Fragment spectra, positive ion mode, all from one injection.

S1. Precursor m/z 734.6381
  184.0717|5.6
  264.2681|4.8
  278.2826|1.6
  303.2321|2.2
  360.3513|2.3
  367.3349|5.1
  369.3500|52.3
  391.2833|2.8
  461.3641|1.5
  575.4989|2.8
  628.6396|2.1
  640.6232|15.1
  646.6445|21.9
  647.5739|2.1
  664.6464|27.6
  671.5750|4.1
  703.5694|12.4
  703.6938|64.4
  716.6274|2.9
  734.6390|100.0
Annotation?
Ion formula probably C49H84NO3+. This scan alone may not settle the call. Elutes at 9.2 min.

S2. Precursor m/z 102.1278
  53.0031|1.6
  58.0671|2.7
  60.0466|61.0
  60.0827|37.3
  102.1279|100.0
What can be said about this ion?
Ion formula probably C6H16N+. Elutes at 9.2 min.

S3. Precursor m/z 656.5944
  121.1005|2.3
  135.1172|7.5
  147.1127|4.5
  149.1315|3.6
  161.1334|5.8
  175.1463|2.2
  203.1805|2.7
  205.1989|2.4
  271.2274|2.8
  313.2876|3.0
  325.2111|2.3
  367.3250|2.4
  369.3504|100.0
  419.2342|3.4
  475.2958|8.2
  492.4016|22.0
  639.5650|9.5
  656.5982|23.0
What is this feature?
Fragment formulas: 639.5650 C43H75O3+, 369.3504 C27H45+. Ion C43H78NO3+, likely [M+NH4]+ of C43H74O3; structure open. Elutes at 9.6 min.

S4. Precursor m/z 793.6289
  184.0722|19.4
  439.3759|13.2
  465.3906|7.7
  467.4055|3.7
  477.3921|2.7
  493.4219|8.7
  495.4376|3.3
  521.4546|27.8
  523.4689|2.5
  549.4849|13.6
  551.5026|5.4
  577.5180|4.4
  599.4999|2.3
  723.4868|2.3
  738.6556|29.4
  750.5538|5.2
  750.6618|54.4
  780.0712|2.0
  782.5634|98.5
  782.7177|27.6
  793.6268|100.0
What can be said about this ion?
Ion formula probably C49H86NaO6+. This ion alone may not settle the call. Elutes at 9.5 min.

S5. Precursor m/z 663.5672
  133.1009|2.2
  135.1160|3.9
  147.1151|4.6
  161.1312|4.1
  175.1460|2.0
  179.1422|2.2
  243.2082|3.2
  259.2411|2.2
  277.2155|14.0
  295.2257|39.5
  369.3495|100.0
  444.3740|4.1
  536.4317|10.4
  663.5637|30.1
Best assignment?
Main product ions: 369.3495 C27H45+, 295.2257 C18H31O3+, 277.2155 C18H29O2+, 161.1312 C12H17+. Ion C45H75O3+, likely [M+H]+ of C45H74O3; structure open. Likely class: Steroids and steroid derivatives. Elutes at 9.5 min.
Ranked candidates for C45H74O3 [M+H]+: CCCCCc1oc(CCCCCCC(=O)OC2CCC3(C)C(=CCC4C3CCC3(C)C(C(C)CCCC(C)C)CCC43)C2)c(C)c1C: 14%; other: 86%

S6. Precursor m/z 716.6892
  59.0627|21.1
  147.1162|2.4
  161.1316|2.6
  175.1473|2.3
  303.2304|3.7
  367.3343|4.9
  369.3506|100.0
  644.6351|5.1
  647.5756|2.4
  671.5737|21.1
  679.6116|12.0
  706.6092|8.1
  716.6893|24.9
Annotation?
Formula candidates: C47H90NO3+ 0.36. Elutes at 9.3 min.

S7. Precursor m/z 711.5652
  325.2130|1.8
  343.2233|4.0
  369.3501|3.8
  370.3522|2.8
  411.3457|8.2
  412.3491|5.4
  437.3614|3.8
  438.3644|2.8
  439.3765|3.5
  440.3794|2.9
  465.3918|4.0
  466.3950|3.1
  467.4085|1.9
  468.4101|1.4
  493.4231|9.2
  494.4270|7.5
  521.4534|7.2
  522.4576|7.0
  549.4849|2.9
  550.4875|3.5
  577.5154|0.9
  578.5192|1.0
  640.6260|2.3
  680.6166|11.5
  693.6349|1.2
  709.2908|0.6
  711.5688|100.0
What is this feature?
Ion formula C47H76NaO3+; adduct and structure open. This ion alone may not settle the call. Elutes at 9.2 min.

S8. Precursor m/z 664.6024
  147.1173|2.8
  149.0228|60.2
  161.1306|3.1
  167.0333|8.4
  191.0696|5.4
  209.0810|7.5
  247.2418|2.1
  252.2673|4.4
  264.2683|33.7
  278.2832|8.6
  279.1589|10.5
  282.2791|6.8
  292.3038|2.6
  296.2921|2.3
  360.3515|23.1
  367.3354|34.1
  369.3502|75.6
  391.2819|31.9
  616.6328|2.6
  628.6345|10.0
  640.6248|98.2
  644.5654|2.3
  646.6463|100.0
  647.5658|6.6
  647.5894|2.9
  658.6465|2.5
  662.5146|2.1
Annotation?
Ion formula C45H78NO2+; adduct and structure open. Much of the strong signal is not assigned to this ion. Elutes at 9.2 min.

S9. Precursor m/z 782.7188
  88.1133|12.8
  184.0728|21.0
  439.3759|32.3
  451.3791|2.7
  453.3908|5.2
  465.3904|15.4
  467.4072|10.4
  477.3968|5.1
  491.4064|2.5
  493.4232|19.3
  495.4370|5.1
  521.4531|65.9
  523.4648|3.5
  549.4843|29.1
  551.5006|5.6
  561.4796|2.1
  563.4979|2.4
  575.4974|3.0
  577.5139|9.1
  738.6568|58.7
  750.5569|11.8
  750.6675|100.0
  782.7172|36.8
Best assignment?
Ion formula C48H96NO6+; adduct and structure open. This scan alone may not settle the call. Elutes at 9.5 min.

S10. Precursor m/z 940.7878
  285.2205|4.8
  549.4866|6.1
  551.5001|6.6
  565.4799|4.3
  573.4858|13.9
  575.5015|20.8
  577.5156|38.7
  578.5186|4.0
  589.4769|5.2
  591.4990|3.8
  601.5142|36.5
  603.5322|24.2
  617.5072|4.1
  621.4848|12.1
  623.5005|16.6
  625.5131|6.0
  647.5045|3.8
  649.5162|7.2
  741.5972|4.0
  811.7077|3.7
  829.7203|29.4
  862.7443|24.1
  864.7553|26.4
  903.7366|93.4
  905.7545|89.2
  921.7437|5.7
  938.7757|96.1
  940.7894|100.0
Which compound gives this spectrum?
Mass differences fit H2O + NH3 to 905.7545, C6H6 to 862.7443. Ion formula C59H106NO7+; adduct and structure open. Likely class: Glycerolipids. This scan alone may not settle the call. Elutes at 9.3 min.

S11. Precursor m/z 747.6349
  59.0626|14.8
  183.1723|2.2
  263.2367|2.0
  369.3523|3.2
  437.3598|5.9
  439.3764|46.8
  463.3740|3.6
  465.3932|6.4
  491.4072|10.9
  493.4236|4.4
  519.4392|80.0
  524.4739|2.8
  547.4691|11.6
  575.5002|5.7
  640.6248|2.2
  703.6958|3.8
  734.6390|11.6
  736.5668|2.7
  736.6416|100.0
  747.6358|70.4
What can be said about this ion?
Ion formula C49H83N2O3+; adduct and structure open. This ion alone may not settle the call. Much of the strong signal is not assigned to this ion. Elutes at 9.2 min.

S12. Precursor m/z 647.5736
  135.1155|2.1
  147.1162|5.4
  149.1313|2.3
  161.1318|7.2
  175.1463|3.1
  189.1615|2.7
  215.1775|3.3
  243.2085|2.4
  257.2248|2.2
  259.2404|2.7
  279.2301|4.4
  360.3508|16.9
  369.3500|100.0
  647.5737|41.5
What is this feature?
Assigned ions: 369.3500 C27H45+, 161.1318 C12H17+. Probably CE 18:3, C45H74O2, as [M+H]+. Elutes at 9.3 min.

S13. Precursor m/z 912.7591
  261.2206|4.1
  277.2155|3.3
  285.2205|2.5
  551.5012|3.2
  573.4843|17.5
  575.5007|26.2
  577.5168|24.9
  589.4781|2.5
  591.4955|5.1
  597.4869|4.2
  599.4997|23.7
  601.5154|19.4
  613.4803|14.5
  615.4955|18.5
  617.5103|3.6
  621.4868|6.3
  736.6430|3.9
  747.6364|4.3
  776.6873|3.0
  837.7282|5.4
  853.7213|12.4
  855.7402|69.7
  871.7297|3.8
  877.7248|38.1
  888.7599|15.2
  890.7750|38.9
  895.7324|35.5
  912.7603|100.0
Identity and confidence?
Mass differences fit NH3 to 895.7324, H2O + NH3 to 877.7248. Fragments: 877.7248 C57H97O6+, 855.7402 C55H99O6+. Ion formula probably C57H102NO7+. Elutes at 9.3 min.

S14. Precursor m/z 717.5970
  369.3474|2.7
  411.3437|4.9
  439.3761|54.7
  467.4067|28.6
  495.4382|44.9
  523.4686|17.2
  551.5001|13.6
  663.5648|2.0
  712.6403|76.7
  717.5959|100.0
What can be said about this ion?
Ion formula probably C43H82NaO6+. Likely class: Glycerolipids. Elutes at 9.5 min.

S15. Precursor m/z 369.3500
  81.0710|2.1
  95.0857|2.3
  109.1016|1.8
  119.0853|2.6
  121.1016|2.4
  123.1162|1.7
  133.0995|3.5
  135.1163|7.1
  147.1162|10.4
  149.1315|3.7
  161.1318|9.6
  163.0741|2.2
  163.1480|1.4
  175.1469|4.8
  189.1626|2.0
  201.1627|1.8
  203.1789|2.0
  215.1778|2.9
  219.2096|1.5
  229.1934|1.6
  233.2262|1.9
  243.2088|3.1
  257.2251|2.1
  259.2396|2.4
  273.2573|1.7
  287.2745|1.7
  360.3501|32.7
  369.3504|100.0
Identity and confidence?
Assigned ions: 243.2088 C18H27+, 175.1469 C13H19+, 161.1318 C12H17+, 149.1315 C11H17+, 147.1162 C11H15+, 135.1163 C10H15+. Ion formula C27H45+; adduct and structure open. Possibly formed in the source. Elutes at 9.3 min.

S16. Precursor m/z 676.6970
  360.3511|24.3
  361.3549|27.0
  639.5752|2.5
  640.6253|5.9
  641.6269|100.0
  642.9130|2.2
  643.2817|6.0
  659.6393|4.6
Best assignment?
Reads as inorganic or metal-containing ion. Elutes at 9.3 min.

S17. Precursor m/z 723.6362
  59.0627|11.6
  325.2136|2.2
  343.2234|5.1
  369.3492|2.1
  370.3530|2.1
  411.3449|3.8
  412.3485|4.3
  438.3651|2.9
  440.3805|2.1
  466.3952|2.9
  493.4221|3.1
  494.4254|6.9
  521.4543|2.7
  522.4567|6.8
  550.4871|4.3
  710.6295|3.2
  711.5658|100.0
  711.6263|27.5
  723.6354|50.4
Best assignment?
Ion formula probably C47H83N2O3+. This ion alone may not settle the call. Much of the strong signal is not assigned to this ion. Elutes at 9.2 min.

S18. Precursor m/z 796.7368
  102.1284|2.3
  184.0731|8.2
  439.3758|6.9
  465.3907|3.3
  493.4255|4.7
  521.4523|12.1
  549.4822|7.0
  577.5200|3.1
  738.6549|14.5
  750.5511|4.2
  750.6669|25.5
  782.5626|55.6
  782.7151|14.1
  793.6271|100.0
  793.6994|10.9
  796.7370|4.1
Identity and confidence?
Peaks explained: 738.6549 C45H88NO6+, 439.3758 C27H51O4+. Ion formula probably C49H98NO6+. Much of the strong signal is not assigned to this ion. Elutes at 9.5 min.

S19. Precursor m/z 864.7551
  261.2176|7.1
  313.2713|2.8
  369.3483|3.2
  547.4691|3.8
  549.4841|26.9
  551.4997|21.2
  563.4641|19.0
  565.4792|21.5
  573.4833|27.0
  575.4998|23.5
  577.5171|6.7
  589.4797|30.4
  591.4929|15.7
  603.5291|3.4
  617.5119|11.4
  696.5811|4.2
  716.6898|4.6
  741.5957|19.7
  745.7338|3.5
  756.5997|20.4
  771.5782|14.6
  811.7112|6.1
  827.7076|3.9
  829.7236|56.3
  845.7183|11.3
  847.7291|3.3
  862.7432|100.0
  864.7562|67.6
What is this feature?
Mass differences fit H2O + NH3 to 829.7236. Ion formula probably C53H102NO7+. This scan alone may not settle the call. Elutes at 9.3 min.

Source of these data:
Study design: Human plasma lipidomics after dietary interventions: a saturated versus monounsaturated fat diet for 4 weeks, or overfeeding for 2 weeks. Runs are mostly individual plasma samples plus reference pooled samples.
Run type: pooled QC
Study: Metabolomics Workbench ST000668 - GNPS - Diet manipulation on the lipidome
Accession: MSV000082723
